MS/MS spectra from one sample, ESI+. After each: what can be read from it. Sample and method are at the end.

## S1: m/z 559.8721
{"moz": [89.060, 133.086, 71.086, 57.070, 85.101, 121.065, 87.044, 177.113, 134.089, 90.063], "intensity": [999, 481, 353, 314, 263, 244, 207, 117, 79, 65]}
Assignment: By mass alone: 133.086 C6H13O3+, 121.065 C8H9O+, 89.060 C4H9O2+, 87.044 C4H7O2+, 85.101 C6H13+, 71.086 C5H11+, 57.070 C4H9+. No confident formula. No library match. Retention 403 s.

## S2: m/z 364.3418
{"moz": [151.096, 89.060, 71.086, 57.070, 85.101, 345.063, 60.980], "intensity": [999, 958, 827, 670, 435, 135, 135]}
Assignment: [M+NH4]+ of C20H42O4; a weak lead is 2-[2-(2-tetradecoxyethoxy)ethoxy]ethanol, CCCCCCCCCCCCCCOCCOCCOCCO or something close to it. Class: Organooxygen compounds. (p = 0.69). Retention 450 s.
Chance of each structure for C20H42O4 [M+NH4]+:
- 2-[2-(2-tetradecoxyethoxy)ethoxy]ethanol, CCCCCCCCCCCCCCOCCOCCOCCO, p=0.69
- something else, p=0.31
Peak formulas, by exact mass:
- 57.070 C4H9+
- 71.086 C5H11+
- 85.101 C6H13+
- 151.096 C6H15O4+

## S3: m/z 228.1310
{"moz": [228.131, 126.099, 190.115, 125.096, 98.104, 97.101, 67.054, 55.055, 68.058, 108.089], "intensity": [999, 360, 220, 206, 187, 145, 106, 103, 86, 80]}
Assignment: Ion formula C12H19O4+; adduct and structure open. The selected precursor is its M+1 isotope peak. Retention 509 s.

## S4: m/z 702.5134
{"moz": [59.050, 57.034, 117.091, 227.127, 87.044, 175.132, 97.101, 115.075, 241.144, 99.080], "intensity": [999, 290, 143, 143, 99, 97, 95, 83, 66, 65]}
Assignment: Tentative formulas, best first: C38H72NO10+ (score 0.56, explains 74%). Under C38H72NO10+: assigned ions: 241.144 C13H21O4+, 227.127 C12H19O4+, 175.132 C9H19O3+, 117.091 C6H13O2+, 115.075 C6H11O2+, 99.080 C6H11O+, 97.101 C7H13+, 87.044 C4H7O2+, 59.050 C3H7O+, 57.034 C3H5O+. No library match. Retention 543 s.

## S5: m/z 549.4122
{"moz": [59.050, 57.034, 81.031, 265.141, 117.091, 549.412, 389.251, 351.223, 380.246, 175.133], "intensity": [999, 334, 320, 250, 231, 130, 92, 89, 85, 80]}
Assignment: By mass alone: 117.091 C6H13O2+, 59.050 C3H7O+. No confident formula. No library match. Retention 571 s.

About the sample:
Source given for the study: environmental samples
Instrument: Q Exactive
Method: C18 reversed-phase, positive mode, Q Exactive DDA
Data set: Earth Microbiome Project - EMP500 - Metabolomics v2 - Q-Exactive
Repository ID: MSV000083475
